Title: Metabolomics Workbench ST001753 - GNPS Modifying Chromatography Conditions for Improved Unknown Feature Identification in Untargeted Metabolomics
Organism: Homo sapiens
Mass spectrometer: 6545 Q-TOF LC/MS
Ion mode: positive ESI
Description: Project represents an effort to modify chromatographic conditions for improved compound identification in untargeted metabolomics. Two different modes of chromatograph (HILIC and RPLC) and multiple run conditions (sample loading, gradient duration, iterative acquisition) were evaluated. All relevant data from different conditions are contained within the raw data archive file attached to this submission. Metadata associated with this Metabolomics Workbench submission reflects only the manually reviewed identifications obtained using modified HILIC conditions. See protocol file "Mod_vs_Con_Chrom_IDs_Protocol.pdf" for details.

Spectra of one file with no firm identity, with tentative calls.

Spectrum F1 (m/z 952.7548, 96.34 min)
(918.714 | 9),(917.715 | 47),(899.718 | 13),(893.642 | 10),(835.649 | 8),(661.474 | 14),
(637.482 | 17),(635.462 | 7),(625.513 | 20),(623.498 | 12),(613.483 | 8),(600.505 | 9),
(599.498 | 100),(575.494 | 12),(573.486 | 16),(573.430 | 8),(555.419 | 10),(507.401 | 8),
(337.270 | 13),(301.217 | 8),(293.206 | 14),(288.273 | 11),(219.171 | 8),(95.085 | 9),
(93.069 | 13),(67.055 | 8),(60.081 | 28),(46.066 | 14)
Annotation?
Neutral losses: H2O + NH3 to 917.715. By mass alone: 95.085 C7H11+, 60.081 C3H10N+. Formula: undetermined. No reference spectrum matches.

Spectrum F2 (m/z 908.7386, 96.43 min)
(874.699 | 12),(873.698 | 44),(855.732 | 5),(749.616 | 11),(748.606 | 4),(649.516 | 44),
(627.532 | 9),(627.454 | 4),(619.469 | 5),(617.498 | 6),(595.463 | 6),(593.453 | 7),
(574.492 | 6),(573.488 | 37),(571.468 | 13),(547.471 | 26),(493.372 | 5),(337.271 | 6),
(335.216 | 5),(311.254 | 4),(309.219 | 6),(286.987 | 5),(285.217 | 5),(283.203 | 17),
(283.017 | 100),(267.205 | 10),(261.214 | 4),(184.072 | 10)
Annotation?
Ion formula probably C50H102NO12+. The call may need more than this one scan.

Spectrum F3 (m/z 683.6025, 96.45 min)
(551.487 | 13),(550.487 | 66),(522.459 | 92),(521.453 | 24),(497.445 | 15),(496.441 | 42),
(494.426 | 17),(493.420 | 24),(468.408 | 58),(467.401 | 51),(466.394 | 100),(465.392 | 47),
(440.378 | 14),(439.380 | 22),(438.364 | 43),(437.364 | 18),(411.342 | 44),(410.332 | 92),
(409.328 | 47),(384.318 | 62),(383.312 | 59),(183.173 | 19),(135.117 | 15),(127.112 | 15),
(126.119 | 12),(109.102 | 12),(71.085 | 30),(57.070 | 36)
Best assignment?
By mass alone: 135.117 C10H15+, 127.112 C8H15O+, 109.102 C8H13+, 71.085 C5H11+, 57.070 C4H9+. Formula: undetermined. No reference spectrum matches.

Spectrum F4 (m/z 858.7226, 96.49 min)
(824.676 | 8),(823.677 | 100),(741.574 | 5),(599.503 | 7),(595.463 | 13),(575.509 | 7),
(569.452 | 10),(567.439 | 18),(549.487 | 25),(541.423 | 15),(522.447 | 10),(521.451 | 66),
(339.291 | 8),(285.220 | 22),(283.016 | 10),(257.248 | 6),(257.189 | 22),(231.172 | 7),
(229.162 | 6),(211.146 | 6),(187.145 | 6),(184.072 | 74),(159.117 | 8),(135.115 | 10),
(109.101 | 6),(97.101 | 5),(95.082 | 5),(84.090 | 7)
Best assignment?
By mass alone: 109.101 C8H13+, 97.101 C7H13+. Formula: undetermined. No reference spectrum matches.

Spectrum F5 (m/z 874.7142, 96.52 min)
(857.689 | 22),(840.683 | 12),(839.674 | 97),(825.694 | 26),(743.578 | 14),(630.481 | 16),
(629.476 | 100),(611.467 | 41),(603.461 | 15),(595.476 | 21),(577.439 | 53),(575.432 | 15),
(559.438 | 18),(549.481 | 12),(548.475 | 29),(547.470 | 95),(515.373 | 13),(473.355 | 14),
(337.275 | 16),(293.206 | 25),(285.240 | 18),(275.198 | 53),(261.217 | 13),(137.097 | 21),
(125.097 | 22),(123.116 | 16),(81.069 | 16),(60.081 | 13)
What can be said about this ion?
Neutral losses: NH3 to 857.689, H2O + NH3 to 839.674. By mass alone: 60.081 C3H10N+. Formula: undetermined. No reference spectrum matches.

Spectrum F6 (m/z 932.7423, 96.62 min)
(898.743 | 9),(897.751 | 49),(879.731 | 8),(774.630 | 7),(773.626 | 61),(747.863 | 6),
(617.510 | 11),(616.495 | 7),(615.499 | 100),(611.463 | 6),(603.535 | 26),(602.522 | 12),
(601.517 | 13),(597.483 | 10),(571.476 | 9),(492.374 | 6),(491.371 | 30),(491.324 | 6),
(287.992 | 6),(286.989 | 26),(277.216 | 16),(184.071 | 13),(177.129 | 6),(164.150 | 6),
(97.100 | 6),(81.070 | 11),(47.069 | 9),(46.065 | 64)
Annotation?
By mass alone: 81.070 C6H9+, 46.065 C2H8N+. Formula: undetermined. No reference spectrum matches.

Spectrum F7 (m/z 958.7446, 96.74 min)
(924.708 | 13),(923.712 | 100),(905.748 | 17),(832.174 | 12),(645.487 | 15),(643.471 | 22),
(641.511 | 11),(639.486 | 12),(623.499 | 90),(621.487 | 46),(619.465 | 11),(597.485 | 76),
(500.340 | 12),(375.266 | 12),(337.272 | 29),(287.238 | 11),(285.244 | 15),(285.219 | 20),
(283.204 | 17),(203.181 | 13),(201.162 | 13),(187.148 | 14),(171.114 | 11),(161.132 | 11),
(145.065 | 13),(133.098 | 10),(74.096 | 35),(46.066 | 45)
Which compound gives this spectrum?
By mass alone: 161.132 C12H17+, 74.096 C4H12N+. Formula: undetermined. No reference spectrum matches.

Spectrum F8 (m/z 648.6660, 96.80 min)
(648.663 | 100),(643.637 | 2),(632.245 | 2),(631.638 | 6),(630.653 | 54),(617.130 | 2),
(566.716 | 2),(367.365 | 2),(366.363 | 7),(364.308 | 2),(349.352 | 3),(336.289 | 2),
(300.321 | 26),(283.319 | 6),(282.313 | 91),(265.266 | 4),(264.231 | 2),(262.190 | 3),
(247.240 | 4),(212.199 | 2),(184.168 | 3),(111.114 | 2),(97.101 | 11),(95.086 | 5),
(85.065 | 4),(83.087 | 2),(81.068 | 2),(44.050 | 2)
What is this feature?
Ion formula probably C43H86NO2+.

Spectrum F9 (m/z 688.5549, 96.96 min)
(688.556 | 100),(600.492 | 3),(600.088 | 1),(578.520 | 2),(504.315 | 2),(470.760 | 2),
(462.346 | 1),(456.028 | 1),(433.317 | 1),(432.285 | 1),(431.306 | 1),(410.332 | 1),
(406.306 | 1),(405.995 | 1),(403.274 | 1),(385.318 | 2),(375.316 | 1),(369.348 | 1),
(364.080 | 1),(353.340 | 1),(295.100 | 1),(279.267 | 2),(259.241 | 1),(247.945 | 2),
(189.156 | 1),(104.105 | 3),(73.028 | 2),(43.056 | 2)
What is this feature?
By mass alone: 73.028 C3H5O2+. Formula: undetermined. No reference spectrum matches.

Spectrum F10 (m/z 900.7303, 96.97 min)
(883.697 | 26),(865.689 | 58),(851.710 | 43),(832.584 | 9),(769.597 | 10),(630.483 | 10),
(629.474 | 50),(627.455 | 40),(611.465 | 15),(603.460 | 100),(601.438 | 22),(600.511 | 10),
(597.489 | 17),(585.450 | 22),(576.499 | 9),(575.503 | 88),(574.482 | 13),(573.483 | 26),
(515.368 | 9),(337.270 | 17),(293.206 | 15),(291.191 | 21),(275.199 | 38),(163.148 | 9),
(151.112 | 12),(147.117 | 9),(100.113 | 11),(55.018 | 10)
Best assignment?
By mass alone: 163.148 C12H19+, 151.112 C10H15O+, 147.117 C11H15+, 55.018 C3H3O+. Formula: undetermined. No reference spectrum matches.

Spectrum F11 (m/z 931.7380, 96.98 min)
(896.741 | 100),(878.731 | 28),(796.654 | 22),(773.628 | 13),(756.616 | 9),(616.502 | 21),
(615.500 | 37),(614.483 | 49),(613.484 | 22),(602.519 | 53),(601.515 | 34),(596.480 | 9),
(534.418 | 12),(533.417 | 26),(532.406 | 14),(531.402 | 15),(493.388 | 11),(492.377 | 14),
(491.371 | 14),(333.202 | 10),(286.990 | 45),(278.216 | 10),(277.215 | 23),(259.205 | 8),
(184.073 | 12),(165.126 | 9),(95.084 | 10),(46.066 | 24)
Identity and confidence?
Formula: undetermined. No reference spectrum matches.

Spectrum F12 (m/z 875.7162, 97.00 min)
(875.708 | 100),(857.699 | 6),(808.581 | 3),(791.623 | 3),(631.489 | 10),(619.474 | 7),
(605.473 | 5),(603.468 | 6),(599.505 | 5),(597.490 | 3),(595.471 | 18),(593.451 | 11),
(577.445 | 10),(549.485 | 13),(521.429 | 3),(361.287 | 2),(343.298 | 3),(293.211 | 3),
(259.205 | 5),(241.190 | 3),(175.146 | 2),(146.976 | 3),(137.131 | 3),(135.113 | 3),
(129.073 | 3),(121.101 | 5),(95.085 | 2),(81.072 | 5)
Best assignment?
By mass alone: 121.101 C9H13+, 95.085 C7H11+. Formula: undetermined. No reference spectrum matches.

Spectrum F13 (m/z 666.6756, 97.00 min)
(666.673 | 34) C43H88NO3+ precursor,(649.667 | 19),(648.665 | 100) C43H86NO2+ (H2O lost),(635.238 | 1),(630.650 | 3),(622.654 | 1),
(442.861 | 1),(368.386 | 8),(316.320 | 7) C19H42NO2+,(299.313 | 6),(298.309 | 22) C19H40NO+,(289.875 | 1),
(284.295 | 1),(282.309 | 3),(281.299 | 2),(280.301 | 2),(265.267 | 2),(254.281 | 2),
(220.084 | 3),(123.115 | 2),(115.073 | 1),(64.978 | 2),(61.041 | 1),(57.070 | 4)
Which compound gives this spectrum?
A weak lead: Cer 43:0;O2, C43H87NO3, [M+H]+.

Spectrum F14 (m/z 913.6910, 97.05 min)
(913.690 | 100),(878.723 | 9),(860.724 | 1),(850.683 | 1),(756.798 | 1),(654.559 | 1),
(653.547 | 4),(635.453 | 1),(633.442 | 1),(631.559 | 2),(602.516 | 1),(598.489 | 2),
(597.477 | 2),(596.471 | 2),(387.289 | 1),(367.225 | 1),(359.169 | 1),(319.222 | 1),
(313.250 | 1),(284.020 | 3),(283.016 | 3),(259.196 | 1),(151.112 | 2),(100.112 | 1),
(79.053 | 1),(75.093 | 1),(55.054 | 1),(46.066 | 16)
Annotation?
By mass alone: 100.112 C6H14N+, 79.053 C6H7+, 55.054 C4H7+, 46.066 C2H8N+. Formula: undetermined. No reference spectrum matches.

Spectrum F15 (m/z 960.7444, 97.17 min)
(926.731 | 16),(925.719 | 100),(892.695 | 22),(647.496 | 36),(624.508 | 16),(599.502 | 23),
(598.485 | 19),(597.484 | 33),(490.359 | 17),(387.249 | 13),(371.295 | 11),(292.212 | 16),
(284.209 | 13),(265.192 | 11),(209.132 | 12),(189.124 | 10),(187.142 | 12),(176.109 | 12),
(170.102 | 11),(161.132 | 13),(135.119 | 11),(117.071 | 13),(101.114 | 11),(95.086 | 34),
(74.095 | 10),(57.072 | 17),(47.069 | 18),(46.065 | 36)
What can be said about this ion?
By mass alone: 161.132 C12H17+, 46.065 C2H8N+. Formula: undetermined. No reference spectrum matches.

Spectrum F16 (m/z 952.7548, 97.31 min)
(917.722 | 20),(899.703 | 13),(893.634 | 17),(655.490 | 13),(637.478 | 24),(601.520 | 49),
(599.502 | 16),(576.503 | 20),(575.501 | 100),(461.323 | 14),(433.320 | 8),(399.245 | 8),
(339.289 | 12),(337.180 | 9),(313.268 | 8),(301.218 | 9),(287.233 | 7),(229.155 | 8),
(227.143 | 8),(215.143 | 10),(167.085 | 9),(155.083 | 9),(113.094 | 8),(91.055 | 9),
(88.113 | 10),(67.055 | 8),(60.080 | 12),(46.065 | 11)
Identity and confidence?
By mass alone: 67.055 C5H7+, 46.065 C2H8N+. Formula: undetermined. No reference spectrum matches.

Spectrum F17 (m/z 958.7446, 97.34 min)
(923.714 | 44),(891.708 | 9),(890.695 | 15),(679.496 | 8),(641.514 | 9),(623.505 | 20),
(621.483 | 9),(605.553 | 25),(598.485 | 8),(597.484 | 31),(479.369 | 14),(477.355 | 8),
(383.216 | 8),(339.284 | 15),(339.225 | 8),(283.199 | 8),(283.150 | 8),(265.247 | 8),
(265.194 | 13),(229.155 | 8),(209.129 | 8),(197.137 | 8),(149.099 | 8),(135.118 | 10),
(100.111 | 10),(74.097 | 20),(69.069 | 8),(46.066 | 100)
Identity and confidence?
By mass alone: 74.097 C4H12N+, 46.066 C2H8N+. Formula: undetermined. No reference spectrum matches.

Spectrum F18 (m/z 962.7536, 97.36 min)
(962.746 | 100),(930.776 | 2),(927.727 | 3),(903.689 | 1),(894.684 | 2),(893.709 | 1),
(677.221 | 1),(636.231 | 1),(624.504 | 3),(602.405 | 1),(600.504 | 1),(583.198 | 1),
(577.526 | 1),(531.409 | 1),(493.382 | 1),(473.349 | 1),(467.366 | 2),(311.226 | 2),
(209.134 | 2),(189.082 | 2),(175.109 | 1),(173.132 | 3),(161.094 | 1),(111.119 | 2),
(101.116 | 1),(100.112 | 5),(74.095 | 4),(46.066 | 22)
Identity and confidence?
By mass alone: 173.132 C13H17+, 100.112 C6H14N+. Formula: undetermined. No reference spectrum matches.

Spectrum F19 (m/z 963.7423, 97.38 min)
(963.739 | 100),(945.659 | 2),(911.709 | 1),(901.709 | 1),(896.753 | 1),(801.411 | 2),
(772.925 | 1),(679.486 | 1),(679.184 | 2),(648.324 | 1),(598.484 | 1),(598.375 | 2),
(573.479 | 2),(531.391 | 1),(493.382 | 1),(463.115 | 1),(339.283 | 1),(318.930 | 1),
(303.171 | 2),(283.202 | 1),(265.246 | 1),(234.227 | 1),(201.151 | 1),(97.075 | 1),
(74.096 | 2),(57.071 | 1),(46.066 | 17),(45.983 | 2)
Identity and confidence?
By mass alone: 97.075 C5H9N2+, 74.096 C4H12N+. Formula: undetermined. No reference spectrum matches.
